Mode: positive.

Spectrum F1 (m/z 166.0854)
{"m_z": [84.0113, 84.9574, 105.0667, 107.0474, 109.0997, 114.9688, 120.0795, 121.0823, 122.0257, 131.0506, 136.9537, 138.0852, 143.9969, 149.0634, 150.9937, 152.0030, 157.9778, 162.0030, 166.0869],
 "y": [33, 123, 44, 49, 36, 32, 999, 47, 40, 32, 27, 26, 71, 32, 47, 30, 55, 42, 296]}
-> [M+H]+ of C9H11NO2, probably Phenylalanine, NC(Cc1ccccc1)C(=O)O. This scan alone may not settle the call. Elutes at 38 s.
Assigned peaks: 120.0795 = C8H10N+ phenylalanine immonium | 166.0869 = C9H12NO2+ precursor
Chance of each structure for C9H11NO2 [M+H]+: Phenylalanine, NC(Cc1ccccc1)C(=O)O, p=0.84 | other, p=0.16

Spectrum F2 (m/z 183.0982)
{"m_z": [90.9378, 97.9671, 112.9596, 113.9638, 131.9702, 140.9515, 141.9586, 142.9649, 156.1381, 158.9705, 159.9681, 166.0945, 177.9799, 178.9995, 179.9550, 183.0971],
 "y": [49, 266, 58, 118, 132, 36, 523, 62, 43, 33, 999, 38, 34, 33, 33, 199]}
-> Likely inorganic or metal-containing ion. Elutes at 81 s.

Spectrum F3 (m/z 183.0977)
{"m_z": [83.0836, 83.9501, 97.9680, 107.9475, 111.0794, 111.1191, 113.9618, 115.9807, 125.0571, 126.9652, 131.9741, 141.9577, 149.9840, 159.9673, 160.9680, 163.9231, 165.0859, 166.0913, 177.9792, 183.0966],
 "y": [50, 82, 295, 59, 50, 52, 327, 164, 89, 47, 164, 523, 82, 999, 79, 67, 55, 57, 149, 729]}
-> Likely inorganic or metal-containing ion. Elutes at 82 s.

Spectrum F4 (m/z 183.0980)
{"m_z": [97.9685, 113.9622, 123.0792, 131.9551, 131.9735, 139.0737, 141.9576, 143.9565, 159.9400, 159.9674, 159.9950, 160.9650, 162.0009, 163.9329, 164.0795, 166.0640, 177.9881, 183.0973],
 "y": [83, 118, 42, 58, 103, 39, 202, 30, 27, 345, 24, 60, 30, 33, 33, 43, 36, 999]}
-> Likely inorganic or metal-containing ion. Elutes at 83 s.

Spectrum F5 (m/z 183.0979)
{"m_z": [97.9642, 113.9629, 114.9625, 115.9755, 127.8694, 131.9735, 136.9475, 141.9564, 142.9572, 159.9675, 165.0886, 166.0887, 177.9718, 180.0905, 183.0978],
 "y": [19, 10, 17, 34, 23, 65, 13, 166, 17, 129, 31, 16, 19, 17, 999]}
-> Likely inorganic or metal-containing ion. Elutes at 89 s.

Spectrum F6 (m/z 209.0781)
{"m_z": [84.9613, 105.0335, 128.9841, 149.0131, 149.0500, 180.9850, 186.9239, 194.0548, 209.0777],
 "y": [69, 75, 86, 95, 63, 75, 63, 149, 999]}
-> Tentative composition C9H14NaO4+. Another ion of the same compound would help confirm this. Elutes at 138 s.

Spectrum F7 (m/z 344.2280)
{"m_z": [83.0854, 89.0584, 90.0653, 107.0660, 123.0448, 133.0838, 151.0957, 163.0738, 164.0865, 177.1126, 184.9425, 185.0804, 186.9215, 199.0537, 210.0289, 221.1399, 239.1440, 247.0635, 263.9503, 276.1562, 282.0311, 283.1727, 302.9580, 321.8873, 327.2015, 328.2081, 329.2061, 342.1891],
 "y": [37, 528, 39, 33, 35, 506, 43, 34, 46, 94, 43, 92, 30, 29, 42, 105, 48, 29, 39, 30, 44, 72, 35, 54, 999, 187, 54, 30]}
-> Ion formula C14H34NO8+; adduct and structure open. This scan alone may not settle the call. Elutes at 141 s.

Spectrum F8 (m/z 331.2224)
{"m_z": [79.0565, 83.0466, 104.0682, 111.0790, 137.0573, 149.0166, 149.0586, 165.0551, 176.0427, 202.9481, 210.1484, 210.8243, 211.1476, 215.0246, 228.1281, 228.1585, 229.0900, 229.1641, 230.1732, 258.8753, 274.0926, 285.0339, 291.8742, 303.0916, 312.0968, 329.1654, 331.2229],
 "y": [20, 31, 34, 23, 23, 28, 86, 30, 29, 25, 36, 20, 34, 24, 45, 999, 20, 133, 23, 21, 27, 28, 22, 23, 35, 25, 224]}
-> Likely formula C16H30N2O5 ([M+H]+, ion C16H31N2O5+). Likely class: Carboxylic acids and derivatives. This scan alone may not settle the call. Elutes at 143 s.
Assigned peaks: 149.0586 = C9H9O2+ | 228.1585 = C12H22NO3+ | 331.2229 = C16H31N2O5+ precursor

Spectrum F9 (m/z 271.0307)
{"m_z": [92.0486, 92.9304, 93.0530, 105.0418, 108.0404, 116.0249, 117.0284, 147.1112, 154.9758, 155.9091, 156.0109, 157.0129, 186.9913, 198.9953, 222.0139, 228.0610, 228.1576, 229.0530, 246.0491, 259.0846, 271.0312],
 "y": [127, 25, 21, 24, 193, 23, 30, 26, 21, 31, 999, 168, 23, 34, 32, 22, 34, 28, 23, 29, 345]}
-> [M+H]+ of C9H10N4O2S2; best candidate, uncertain: sulfamethizole, Cc1nnc(NS(=O)(=O)c2ccc(N)cc2)s1. Likely class: Benzene and substituted derivatives. This scan alone may not settle the call. Elutes at 147 s.
Assigned peaks: 92.0486 = C6H6N+ | 156.0109 = C6H6NO2S+ | 271.0312 = C9H11N4O2S2+ precursor
Chance of each structure for C9H10N4O2S2 [M+H]+: sulfamethizole, Cc1nnc(NS(=O)(=O)c2ccc(N)cc2)s1, p=0.62 | other, p=0.38

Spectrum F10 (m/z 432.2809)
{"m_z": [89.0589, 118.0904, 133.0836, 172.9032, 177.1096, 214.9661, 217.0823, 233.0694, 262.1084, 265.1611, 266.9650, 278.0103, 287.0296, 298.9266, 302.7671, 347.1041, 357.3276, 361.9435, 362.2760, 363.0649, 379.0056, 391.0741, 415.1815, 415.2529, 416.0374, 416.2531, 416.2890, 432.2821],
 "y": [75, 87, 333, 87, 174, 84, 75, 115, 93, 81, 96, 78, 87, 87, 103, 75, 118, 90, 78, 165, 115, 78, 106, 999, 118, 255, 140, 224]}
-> Tentative composition C18H42NO10+. Another ion of the same compound would help confirm this. Elutes at 154 s.

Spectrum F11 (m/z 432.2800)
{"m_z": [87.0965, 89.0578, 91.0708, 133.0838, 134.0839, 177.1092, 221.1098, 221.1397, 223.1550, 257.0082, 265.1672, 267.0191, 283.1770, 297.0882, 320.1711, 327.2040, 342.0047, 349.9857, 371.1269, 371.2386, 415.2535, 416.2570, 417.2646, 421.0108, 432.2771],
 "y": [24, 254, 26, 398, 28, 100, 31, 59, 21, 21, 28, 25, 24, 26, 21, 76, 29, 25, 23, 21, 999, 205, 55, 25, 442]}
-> [M+NH4]+ of C18H38O10; best candidate, uncertain: Nonaethylene glycol, OCCOCCOCCOCCOCCOCCOCCOCCOCCO. Another ion of the same compound would help confirm this. Elutes at 155 s.
Assigned peaks: 415.2535 = C18H39O10+ (NH3 lost) | 432.2771 = C18H42NO10+ precursor

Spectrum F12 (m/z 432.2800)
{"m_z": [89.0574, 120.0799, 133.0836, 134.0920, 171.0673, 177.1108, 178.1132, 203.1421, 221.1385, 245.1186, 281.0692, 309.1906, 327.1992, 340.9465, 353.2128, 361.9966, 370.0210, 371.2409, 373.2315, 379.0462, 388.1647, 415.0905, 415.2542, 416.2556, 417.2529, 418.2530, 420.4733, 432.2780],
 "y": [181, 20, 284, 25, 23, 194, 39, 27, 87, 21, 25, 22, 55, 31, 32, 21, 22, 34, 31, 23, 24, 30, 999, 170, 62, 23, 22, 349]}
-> [M+NH4]+ of C18H38O10; best candidate, uncertain: Nonaethylene glycol, OCCOCCOCCOCCOCCOCCOCCOCCOCCO. Another ion of the same compound would help confirm this. Elutes at 156 s.
Assigned peaks: 177.1108 = C8H17O4+ | 221.1385 = C10H21O5+ | 327.1992 = C14H31O8+ | 415.2542 = C18H39O10+ (NH3 lost) | 432.2780 = C18H42NO10+ precursor

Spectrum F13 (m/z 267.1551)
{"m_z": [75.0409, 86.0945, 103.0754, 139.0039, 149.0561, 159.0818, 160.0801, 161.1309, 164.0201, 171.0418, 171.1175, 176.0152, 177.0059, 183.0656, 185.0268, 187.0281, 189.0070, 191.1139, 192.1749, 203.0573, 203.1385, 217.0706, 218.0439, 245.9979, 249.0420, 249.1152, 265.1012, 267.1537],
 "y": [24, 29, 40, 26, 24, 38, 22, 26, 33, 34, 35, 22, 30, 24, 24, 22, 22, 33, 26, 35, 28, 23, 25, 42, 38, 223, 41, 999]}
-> Neutral losses: CH2O2 + H2O to 203.1385. Fragments with one fitting formula: 103.0754 C5H11O2+. Elutes at 163 s.

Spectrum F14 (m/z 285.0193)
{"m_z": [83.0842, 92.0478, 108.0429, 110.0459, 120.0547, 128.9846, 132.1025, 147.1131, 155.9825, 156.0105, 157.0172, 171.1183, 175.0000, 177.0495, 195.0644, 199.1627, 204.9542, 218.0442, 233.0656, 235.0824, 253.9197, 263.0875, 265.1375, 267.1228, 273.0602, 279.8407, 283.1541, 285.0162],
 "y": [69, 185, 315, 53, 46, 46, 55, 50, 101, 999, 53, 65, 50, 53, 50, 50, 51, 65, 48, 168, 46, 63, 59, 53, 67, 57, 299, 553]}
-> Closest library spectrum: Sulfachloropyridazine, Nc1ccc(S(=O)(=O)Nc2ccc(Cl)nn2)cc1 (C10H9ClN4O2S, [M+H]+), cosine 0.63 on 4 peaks; too weak to name it. Elutes at 165 s.

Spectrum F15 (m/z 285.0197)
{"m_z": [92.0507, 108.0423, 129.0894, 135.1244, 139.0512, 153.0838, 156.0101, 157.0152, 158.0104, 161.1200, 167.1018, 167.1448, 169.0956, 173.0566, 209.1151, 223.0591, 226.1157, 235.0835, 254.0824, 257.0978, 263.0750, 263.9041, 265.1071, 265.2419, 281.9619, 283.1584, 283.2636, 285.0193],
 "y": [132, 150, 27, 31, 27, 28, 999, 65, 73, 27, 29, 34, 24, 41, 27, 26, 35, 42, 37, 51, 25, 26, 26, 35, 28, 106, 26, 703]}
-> [M+H]+ of C10H9ClN4O2S; probably Sulfachloropyridazine, Nc1ccc(S(=O)(=O)Nc2ccc(Cl)nn2)cc1 or a near isomer. Likely class: Benzene and substituted derivatives. This scan alone may not settle the call. Elutes at 166 s.
Assigned peaks: 108.0423 = C4H4N4+• | 156.0101 = C6H6NO2S+ | 158.0104 = C5H5ClN3O+ | 285.0193 = C10H10ClN4O2S+ precursor
Chance of each structure for C10H9ClN4O2S [M+H]+: Sulfaclozine, Nc1ccc(S(=O)(=O)Nc2cncc(Cl)n2)cc1, p=0.30 | Sulfachloropyridazine, Nc1ccc(S(=O)(=O)Nc2ccc(Cl)nn2)cc1, p=0.23 | sulfachlorpyrazine, Nc1ccc(S(=O)(=O)Nc2cnc(Cl)cn2)cc1, p=0.03 | other, p=0.44

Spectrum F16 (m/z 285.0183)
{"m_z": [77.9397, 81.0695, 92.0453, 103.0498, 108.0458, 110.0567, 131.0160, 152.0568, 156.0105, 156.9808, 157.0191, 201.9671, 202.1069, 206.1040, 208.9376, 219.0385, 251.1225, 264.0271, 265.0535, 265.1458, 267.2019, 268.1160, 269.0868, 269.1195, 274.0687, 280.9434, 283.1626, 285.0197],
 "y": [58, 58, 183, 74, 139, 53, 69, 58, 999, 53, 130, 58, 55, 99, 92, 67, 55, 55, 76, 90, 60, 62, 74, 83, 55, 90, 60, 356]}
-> Fragments with one fitting formula: 81.0695 C6H9+. Elutes at 168 s.

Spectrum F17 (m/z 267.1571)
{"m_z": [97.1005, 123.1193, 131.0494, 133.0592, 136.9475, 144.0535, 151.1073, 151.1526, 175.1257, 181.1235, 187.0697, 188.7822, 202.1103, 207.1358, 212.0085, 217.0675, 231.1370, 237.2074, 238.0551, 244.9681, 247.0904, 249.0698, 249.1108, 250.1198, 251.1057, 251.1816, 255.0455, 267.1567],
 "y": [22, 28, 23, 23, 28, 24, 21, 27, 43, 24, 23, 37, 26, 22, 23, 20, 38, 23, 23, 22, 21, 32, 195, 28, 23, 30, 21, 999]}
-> Tentative composition C13H24NaO4+. This scan alone may not settle the call. Elutes at 175 s.

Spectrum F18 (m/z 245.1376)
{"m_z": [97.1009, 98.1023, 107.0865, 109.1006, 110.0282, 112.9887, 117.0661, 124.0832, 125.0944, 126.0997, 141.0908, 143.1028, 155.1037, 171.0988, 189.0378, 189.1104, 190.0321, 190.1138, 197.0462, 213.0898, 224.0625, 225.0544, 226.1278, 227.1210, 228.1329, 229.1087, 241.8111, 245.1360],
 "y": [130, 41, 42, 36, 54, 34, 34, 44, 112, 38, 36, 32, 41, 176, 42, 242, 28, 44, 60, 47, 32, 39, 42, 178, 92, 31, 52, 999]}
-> Ion formula C12H21O5+; adduct and structure open. This scan alone may not settle the call. Elutes at 180 s.

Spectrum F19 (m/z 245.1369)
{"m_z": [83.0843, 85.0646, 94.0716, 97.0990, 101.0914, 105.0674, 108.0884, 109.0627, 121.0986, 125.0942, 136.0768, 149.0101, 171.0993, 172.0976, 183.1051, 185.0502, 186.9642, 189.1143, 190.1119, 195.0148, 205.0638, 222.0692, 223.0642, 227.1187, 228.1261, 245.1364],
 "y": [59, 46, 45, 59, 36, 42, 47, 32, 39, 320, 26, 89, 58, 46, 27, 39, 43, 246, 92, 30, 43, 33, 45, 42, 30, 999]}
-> Ion formula C12H21O5+; adduct and structure open. This scan alone may not settle the call. Elutes at 181 s.

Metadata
Organism: Homo sapiens
Instrument: maXis
Study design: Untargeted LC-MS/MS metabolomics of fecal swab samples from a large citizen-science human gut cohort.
Material: feces
Extract: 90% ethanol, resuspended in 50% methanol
Study: AmericanGut3K dataset
